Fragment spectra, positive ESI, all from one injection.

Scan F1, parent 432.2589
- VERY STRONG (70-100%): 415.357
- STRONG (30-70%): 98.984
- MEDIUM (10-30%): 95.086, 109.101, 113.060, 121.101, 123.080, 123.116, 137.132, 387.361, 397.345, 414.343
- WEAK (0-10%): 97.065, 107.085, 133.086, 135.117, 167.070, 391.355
Low-mass fragments fit 137.132 C10H17+, 135.117 C10H15+, 133.086 C6H13O3+, 123.116 C9H15+, 123.080 C8H11O+, 121.101 C9H13+, 113.060 C6H9O2+, 109.101 C8H13+, 107.085 C8H11+, 97.065 C6H9O+, 95.086 C7H11+. Retention time: 547 s.

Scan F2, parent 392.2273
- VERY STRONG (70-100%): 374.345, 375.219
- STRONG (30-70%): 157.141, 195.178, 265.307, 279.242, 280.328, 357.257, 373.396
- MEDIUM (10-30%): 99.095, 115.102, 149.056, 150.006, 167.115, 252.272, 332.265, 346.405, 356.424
Tentative composition C18H34NO8+. This scan alone may not settle the call. Retention time: 548 s.

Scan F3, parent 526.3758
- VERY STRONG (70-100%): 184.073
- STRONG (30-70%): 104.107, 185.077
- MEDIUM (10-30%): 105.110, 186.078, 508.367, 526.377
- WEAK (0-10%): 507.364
Tentative composition C26H55NO7P+. Class: Glycerophospholipids. What was isolated is the M+2 isotope of that ion. Estimated probability 0.87. Retention time: 550 s.

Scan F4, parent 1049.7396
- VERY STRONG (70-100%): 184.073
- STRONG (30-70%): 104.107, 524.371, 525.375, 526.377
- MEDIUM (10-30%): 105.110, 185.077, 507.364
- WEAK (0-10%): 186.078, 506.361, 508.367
Ion formula C52H109N2O14P2+; adduct and structure open. What was isolated is the M+2 isotope of that ion. Retention time: 553 s.

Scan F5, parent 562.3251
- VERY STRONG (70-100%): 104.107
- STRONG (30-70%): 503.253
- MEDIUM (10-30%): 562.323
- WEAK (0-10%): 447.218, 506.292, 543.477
Tentatively the lipid LPC 18:0 (C26H54NO7P, [M+K]+). Estimated probability 0.68. Retention time: 555 s.
Peak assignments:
- 104.107 = C5H14NO+
- 503.253 = C23H45KO7P+
- 562.323 = precursor

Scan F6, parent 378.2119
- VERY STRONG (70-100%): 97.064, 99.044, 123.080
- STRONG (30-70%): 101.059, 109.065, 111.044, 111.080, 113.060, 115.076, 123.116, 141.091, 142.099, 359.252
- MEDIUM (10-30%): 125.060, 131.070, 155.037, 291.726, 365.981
Tentative composition C17H32NO8+. The call may need more than this one scan. Estimated probability 0.64. Retention time: 556 s.
Peak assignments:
- 97.064 = C6H9O+
- 99.044 = C5H7O2+
- 101.059 = C5H9O2+
- 109.065 = C7H9O+
- 111.044 = C6H7O2+
- 111.080 = C7H11O+
- 113.060 = C6H9O2+
- 115.076 = C6H11O2+
- 123.080 = C8H11O+
- 123.116 = C9H15+
- 125.060 = C7H9O2+
- 131.070 = C6H11O3+
- 141.091 = C8H13O2+

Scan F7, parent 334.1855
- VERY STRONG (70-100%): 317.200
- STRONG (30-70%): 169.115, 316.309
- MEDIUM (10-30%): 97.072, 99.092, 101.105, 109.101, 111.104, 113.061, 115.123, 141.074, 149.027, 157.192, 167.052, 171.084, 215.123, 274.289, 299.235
Low-mass fragments fit 115.123 C6H15N2+, 109.101 C8H13+, 99.092 C5H11N2+. Retention time: 559 s.

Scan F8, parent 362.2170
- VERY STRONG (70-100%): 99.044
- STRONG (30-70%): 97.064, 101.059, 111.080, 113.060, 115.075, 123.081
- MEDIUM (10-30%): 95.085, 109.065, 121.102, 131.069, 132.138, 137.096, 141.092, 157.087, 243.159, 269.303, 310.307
C17H32NO7+; most likely C17H28O7 as [M+NH4]+. No structure assigned. Estimated probability 0.79. Retention time: 562 s.
Peak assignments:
- 95.085 = C7H11+
- 97.064 = C6H9O+
- 99.044 = C5H7O2+
- 101.059 = C5H9O2+
- 109.065 = C7H9O+
- 111.080 = C7H11O+
- 113.060 = C6H9O2+
- 115.075 = C6H11O2+
- 121.102 = C9H13+
- 123.081 = C8H11O+
- 137.096 = C9H13O+
- 141.092 = C8H13O2+
- 157.087 = C8H13O3+
- 243.159 = C13H23O4+

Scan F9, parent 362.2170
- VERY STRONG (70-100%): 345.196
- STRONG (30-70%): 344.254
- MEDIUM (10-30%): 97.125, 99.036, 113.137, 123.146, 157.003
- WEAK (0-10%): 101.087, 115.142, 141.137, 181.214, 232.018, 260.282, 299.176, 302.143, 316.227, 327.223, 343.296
Ion formula C17H32NO7+; adduct and structure open. This scan alone may not settle the call. Retention time: 562 s.

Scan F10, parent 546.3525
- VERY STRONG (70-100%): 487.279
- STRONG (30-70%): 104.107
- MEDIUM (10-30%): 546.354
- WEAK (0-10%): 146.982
Likely the lipid LPC 18:0 (C26H54NO7P, [M+Na]+). Estimated probability 0.70. Retention time: 562 s.
Peak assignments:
- 104.107 = C5H14NO+
- 487.279 = C23H45NaO7P+
- 546.354 = precursor

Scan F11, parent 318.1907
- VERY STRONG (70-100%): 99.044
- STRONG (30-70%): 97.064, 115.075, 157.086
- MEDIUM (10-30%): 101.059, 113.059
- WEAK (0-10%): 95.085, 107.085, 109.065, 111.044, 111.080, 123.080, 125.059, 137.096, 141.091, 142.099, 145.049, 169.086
C15H28NO6+; most likely C15H24O6 as [M+NH4]+. No structure assigned. Estimated probability 0.88. Retention time: 566 s.
Ranked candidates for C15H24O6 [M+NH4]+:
- CC=COC1C(C2COC(C)(C)O2)OC2OC(C)(C)OC21: 0.11
- not listed: 0.89
Peak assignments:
- 95.085 = C7H11+
- 97.064 = C6H9O+
- 99.044 = C5H7O2+
- 101.059 = C5H9O2+
- 109.065 = C7H9O+
- 111.044 = C6H7O2+
- 113.059 = C6H9O2+
- 115.075 = C6H11O2+
- 123.080 = C8H11O+
- 125.059 = C7H9O2+
- 137.096 = C9H13O+
- 141.091 = C8H13O2+
- 145.049 = C6H9O4+
- 157.086 = C8H13O3+
- 169.086 = C9H13O3+

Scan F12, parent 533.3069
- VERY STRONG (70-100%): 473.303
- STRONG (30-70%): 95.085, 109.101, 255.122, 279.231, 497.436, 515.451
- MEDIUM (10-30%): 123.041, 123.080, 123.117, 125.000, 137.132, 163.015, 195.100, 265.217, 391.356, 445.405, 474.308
Tentative composition C28H46NaO8+. This scan alone may not settle the call. Estimated probability 0.79. Retention time: 566 s.
Peak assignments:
- 95.085 = C7H11+
- 109.101 = C8H13+
- 123.041 = C5H8NaO2+
- 123.080 = C8H11O+
- 123.117 = C9H15+
- 137.132 = C10H17+
- 255.122 = C13H19O5+
- 265.217 = C17H29O2+
- 279.231 = C18H31O2+

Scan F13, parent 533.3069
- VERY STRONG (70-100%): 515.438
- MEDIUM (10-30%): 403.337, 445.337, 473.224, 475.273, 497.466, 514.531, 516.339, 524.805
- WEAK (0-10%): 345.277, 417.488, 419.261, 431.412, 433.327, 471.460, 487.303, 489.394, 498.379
Tentative composition C28H46NaO8+. This scan alone may not settle the call. Retention time: 567 s.

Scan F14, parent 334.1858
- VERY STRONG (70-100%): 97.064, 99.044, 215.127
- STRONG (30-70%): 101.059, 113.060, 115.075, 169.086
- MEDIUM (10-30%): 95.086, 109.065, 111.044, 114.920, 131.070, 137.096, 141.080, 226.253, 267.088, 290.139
Tentative composition C15H28NO7+. The call may need more than this one scan. Estimated probability 0.79. Retention time: 568 s.
Peak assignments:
- 95.086 = C7H11+
- 97.064 = C6H9O+
- 99.044 = C5H7O2+
- 101.059 = C5H9O2+
- 109.065 = C7H9O+
- 111.044 = C6H7O2+
- 113.060 = C6H9O2+
- 115.075 = C6H11O2+
- 131.070 = C6H11O3+
- 137.096 = C9H13O+
- 169.086 = C9H13O3+
- 215.127 = C11H19O4+

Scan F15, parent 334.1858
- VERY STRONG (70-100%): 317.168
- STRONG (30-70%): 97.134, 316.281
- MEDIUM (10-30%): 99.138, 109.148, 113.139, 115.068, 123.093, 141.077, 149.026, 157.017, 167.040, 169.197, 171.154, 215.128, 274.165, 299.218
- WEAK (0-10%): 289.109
Mass differences fit C2H4O2 to 274.165. Low-mass fragments fit 141.077 C5H9N4O+. Retention time: 569 s.

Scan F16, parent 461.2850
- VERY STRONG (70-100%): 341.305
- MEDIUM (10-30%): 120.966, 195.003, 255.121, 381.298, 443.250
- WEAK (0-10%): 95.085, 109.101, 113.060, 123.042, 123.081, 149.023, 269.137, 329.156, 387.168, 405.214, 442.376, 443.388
Low-mass fragments fit 113.060 C6H9O2+, 109.101 C8H13+, 95.085 C7H11+. Tentative formulas, best first: C22H41N2O8+, score 0.21. Retention time: 570 s.

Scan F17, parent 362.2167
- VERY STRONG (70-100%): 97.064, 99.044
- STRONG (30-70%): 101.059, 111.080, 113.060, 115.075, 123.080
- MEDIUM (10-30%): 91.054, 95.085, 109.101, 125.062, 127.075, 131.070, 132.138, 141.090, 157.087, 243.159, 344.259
C17H32NO7+; most likely C17H28O7 as [M+NH4]+. No structure assigned. Estimated probability 0.79. Retention time: 573 s.
Peak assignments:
- 91.054 = C7H7+
- 95.085 = C7H11+
- 97.064 = C6H9O+
- 99.044 = C5H7O2+
- 101.059 = C5H9O2+
- 109.101 = C8H13+
- 111.080 = C7H11O+
- 113.060 = C6H9O2+
- 115.075 = C6H11O2+
- 123.080 = C8H11O+
- 127.075 = C7H11O2+
- 131.070 = C6H11O3+
- 141.090 = C8H13O2+
- 157.087 = C8H13O3+
- 243.159 = C13H23O4+

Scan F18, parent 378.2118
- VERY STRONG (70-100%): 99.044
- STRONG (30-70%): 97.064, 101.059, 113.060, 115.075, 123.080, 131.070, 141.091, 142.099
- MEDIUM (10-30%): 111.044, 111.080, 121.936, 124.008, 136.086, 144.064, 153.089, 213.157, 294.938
Tentative composition C17H32NO8+. The call may need more than this one scan. Estimated probability 0.67. Retention time: 577 s.
Peak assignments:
- 97.064 = C6H9O+
- 99.044 = C5H7O2+
- 101.059 = C5H9O2+
- 111.044 = C6H7O2+
- 111.080 = C7H11O+
- 113.060 = C6H9O2+
- 115.075 = C6H11O2+
- 123.080 = C8H11O+
- 131.070 = C6H11O3+
- 141.091 = C8H13O2+

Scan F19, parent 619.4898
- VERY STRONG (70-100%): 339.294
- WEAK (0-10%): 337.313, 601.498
Tentative composition C36H68NaO6+. This scan alone may not settle the call. Retention time: 580 s.

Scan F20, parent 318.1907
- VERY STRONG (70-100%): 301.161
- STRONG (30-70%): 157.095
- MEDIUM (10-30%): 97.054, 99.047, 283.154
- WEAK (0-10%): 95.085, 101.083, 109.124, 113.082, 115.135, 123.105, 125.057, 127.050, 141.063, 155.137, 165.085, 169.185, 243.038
Tentative composition C15H28NO6+. This scan alone may not settle the call. Retention time: 581 s.

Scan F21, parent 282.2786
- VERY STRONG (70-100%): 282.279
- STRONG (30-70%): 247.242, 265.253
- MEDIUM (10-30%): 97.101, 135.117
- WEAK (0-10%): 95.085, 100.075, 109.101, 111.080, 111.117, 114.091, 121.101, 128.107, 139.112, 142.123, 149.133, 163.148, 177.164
Tentatively the lipid FA 18:1 amide (C18H35NO, [M+H]+). Estimated probability 0.53. Retention time: 581 s.
Peak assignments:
- 95.085 = C7H11+
- 97.101 = C7H13+
- 100.075 = C5H10NO+
- 109.101 = C8H13+
- 111.080 = C7H11O+
- 111.117 = C8H15+
- 114.091 = C6H12NO+
- 121.101 = C9H13+
- 128.107 = C7H14NO+
- 135.117 = C10H15+
- 139.112 = C9H15O+
- 142.123 = C8H16NO+
- 149.133 = C11H17+
- 247.242 = C18H31+
- 265.253 = C18H33O+
- 282.279 = precursor

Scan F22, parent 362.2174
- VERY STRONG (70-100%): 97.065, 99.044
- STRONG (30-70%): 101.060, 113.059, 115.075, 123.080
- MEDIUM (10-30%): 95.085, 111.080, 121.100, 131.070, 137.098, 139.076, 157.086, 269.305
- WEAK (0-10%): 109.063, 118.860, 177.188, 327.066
C17H32NO7+; most likely C17H28O7 as [M+NH4]+. No structure assigned. Estimated probability 0.78. Retention time: 583 s.
Peak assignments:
- 95.085 = C7H11+
- 97.065 = C6H9O+
- 99.044 = C5H7O2+
- 101.060 = C5H9O2+
- 111.080 = C7H11O+
- 113.059 = C6H9O2+
- 115.075 = C6H11O2+
- 121.100 = C9H13+
- 123.080 = C8H11O+
- 131.070 = C6H11O3+
- 139.076 = C8H11O2+
- 157.086 = C8H13O3+

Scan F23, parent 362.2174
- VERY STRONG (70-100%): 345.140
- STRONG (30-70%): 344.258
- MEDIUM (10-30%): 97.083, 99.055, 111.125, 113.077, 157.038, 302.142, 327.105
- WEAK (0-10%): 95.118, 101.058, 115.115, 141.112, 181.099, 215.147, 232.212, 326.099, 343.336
Ion formula C17H32NO7+; adduct and structure open. This scan alone may not settle the call. Retention time: 584 s.

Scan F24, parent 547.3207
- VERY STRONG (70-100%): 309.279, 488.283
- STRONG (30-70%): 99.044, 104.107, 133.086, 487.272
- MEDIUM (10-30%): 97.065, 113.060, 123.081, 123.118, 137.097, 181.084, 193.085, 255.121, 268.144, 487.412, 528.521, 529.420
Low-mass fragments fit 137.097 C9H13O+, 133.086 C6H13O3+, 123.081 C8H11O+, 113.060 C6H9O2+, 104.107 C5H14NO+, 99.044 C5H7O2+, 97.065 C6H9O+. Possible markers: 133.086 (polyethylene glycol unit), 104.107 (choline). Retention time: 584 s.

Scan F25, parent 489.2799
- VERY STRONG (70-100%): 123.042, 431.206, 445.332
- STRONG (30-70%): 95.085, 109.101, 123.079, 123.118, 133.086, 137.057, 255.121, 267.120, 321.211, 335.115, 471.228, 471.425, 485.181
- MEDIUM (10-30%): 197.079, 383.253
Low-mass fragments fit 133.086 C6H13O3+, 109.101 C8H13+, 95.085 C7H11+. Possible markers: 133.086 (polyethylene glycol unit). Retention time: 586 s.

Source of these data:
Instrument: LTQ Velos ETD
Run type: pooled QC
Method: LC-MS/MS lipidomics positive mode
Dataset: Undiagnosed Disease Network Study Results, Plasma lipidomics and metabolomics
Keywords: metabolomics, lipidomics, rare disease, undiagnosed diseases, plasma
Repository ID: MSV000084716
